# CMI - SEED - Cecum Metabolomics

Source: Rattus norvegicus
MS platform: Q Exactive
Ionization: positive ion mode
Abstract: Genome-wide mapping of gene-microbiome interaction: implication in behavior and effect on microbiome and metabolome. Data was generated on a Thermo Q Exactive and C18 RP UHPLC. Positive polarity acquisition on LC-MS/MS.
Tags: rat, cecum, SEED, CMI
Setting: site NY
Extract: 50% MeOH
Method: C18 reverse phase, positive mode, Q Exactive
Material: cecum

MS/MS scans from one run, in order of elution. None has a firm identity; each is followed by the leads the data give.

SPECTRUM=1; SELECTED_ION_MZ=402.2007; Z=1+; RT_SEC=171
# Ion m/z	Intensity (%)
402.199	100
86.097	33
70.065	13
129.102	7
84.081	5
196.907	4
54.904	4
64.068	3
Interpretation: Ion C19H29N3NaO5+, likely [M+Na]+ of C19H29N3O5; structure open. Another ion of the same compound would help confirm this. Estimated probability 0.75.
Peaks:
- 70.065 = C4H8N+
- 84.081 = C5H10N+
- 86.097 = C5H12N+
- 129.102 = C6H13N2O+
- 402.199 = precursor

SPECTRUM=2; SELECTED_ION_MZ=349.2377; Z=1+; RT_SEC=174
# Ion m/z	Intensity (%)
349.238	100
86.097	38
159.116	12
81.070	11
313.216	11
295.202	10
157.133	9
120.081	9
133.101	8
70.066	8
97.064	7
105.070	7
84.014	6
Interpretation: Mass differences fit 2 H2O to 313.216. Fragments with one fitting formula: 159.116 C12H15+, 133.101 C10H13+, 120.081 C8H10N+, 105.070 C8H9+, 86.097 C5H12N+, 81.070 C6H9+, 70.066 C4H8N+. Often a marker: 120.081 (phenylalanine immonium), 86.097 (leucine or isoleucine immonium), 70.066 (proline immonium); isomers are possible.

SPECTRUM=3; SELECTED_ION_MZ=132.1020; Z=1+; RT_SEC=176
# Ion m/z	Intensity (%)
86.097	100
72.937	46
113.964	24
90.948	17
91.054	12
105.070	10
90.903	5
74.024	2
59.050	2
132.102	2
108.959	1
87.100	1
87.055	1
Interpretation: Ion C6H14NO2+, likely [M+H]+ of C6H13NO2; structure open. Some main peaks are unassigned, so the spectrum may be mixed.

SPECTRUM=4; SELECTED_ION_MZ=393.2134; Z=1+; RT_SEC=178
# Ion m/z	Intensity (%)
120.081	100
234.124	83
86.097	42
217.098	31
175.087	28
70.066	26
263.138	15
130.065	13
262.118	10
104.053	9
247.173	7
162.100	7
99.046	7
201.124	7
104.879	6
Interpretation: [M+H]+ of C19H28N4O5; a weak lead is Asn-Phe-Leu, CC(C)CC(NC(=O)C(Cc1ccccc1)NC(=O)C(N)CC(N)=O)C(=O)O or something close to it. Estimated probability 0.52.
Peaks:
- 70.066 = C4H8N+
- 86.097 = C5H12N+
- 120.081 = C8H10N+
- 130.065 = C9H8N+
- 175.087 = C10H11N2O+
- 201.124 = C9H17N2O3+
- 217.098 = C12H13N2O2+
- 234.124 = C12H16N3O2+
- 262.118 = C13H16N3O3+
- 263.138 = C14H19N2O3+
Structure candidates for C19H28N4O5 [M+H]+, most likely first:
- Asn-Phe-Leu, CC(C)CC(NC(=O)C(Cc1ccccc1)NC(=O)C(N)CC(N)=O)C(=O)O 0.32
- Asn-Phe-Ile, CCC(C)C(NC(=O)C(Cc1ccccc1)NC(=O)C(N)CC(N)=O)C(=O)O 0.09
- not listed 0.59

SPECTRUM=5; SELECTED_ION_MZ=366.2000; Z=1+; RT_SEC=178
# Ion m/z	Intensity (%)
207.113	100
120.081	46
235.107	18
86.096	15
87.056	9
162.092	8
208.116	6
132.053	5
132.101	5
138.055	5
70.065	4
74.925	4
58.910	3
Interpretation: Ion C18H28N3O5+, likely [M+H]+ of C18H27N3O5; structure open. Estimated probability 0.99.
Peaks:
- 86.096 = C5H12N+
- 87.056 = C3H7N2O+
- 120.081 = C8H10N+
- 132.101 = C6H14NO2+
- 138.055 = C7H8NO2+
- 162.092 = C10H12NO+
- 207.113 = C11H15N2O2+
- 235.107 = C12H15N2O3+
Structure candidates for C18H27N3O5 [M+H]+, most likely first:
- Ser-Phe-Leu, CC(C)CC(NC(=O)C(Cc1ccccc1)NC(=O)C(N)CO)C(=O)O 0.20
- Ser-Phe-Ile, CCC(C)C(NC(=O)C(Cc1ccccc1)NC(=O)C(N)CO)C(=O)O 0.14
- not listed 0.66

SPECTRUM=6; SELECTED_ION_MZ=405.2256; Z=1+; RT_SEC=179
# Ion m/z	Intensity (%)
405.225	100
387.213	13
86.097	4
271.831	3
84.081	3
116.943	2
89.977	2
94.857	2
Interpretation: Fragments with one fitting formula: 86.097 C5H12N+, 84.081 C5H10N+. Often a marker: 86.097 (leucine or isoleucine immonium), 84.081 (lysine or pipecolate immonium); isomers are possible.

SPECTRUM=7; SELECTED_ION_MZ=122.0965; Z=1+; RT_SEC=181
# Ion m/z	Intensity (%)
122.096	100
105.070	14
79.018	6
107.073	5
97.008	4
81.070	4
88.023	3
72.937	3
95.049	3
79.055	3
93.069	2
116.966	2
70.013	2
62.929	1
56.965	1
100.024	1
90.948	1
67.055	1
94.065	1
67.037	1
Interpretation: Ion formula C8H12N+; adduct and structure open.

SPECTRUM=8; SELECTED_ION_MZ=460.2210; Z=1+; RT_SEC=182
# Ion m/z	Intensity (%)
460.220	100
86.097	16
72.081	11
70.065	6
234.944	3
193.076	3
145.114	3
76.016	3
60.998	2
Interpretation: [M+Na]+ of C25H31N3O4; a weak lead is Dicoumaroyl Spermidine, O=C(C=Cc1ccc(O)cc1)NCCCCNCCCNC(=O)C=Cc1ccc(O)cc1 or something close to it. Another ion of the same compound would help confirm this. Estimated probability 0.60.
Peaks:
- 70.065 = C4H8N+
- 72.081 = C4H10N+
- 76.016 = C3H3NNa+
- 86.097 = C5H12N+
- 193.076 = C13H9N2+
- 460.220 = precursor

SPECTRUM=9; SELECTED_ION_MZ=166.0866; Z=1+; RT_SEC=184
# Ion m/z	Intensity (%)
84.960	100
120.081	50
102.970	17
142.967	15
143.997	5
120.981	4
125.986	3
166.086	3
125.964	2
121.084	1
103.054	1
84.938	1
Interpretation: Ion formula C9H12NO2+; adduct and structure open. Some main peaks are unassigned, so the spectrum may be mixed.

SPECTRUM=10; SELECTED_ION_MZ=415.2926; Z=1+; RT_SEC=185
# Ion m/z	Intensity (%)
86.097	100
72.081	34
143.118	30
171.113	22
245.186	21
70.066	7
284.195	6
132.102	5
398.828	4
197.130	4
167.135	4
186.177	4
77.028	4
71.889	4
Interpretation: [M+H]+ of C20H38N4O5; a weak lead is CC(C)CC(NC(=O)C(CC(C)C)NC(=O)C(NC(=O)C(C)N)C(C)C)C(=O)O or something close to it. Likely class: Polypeptides. Estimated probability 0.51.
Peaks:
- 70.066 = C4H8N+
- 72.081 = C4H10N+
- 86.097 = C5H12N+
- 132.102 = C6H14NO2+
- 143.118 = C7H15N2O+
- 171.113 = C8H15N2O2+
- 245.186 = C12H25N2O3+

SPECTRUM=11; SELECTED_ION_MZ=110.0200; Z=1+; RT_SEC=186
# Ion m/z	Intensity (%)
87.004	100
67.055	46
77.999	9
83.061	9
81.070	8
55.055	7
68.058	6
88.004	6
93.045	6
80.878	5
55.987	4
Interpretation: Probably not a sample metabolite as such: magnesium adduct ion, MgC2H4N3O+. This scan alone may not settle the call. Estimated probability 0.90.

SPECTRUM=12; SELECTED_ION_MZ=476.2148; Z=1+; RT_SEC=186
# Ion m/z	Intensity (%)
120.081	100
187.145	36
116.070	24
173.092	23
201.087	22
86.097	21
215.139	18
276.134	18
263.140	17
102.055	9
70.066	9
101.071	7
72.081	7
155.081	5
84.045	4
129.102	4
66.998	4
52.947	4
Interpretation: Fragments with one fitting formula: 173.092 C7H13N2O3+, 120.081 C8H10N+, 116.070 C5H10NO2+, 102.055 C4H8NO2+, 101.071 C4H9N2O+, 86.097 C5H12N+, 72.081 C4H10N+, 70.066 C4H8N+. Often a marker: 120.081 (phenylalanine immonium), 86.097 (leucine or isoleucine immonium); isomers are possible.

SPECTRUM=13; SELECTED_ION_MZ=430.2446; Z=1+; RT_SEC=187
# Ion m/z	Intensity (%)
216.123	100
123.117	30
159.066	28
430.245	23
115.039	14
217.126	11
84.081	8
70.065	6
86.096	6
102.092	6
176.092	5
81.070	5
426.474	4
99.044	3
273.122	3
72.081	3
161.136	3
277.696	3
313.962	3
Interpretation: Likely COC(=O)CCC(=O)OCCN1C(C)(C)CC(OC(=O)CCC(=O)OC)CC1(C)C (C21H35NO8, [M+H]+). Estimated probability 0.77.
Peaks:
- 70.065 = C4H8N+
- 81.070 = C6H9+
- 84.081 = C5H10N+ tetrahydropyridinium (piperidine type)
- 86.096 = C5H12N+
- 102.092 = C5H12NO+
- 115.039 = C5H7O3+ from *C(=O)CCC(=O)OC
- 123.117 = C9H15+
- 159.066 = C7H11O4+ from *CCOC(=O)CCC(=O)OC
- 176.092 = C7H14NO4+
- 216.123 = C10H18NO4+
- 430.245 = precursor
Structure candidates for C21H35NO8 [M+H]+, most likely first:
- COC(=O)CCC(=O)OCCN1C(C)(C)CC(OC(=O)CCC(=O)OC)CC1(C)C 0.77
- not listed 0.23

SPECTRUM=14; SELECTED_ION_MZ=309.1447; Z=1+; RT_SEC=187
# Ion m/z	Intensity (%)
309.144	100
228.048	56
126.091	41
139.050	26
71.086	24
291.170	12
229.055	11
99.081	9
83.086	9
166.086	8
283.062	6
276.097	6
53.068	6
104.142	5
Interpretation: Ion C15H21N2O5+, likely [M+H]+ of C15H20N2O5; structure open. This scan alone may not settle the call. Estimated probability 0.89.
Peaks:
- 71.086 = C5H11+
- 83.086 = C6H11+
- 99.081 = C6H11O+
- 126.091 = C7H12NO+
- 139.050 = C6H7N2O2+
- 166.086 = C9H12NO2+
- 309.144 = precursor

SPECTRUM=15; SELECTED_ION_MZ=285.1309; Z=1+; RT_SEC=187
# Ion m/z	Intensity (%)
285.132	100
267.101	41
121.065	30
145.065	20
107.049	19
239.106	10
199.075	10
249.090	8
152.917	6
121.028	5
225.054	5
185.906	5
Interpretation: Probably not a sample metabolite as such: calcium adduct ion, CaC12H25N2OS+. Estimated probability 0.51.
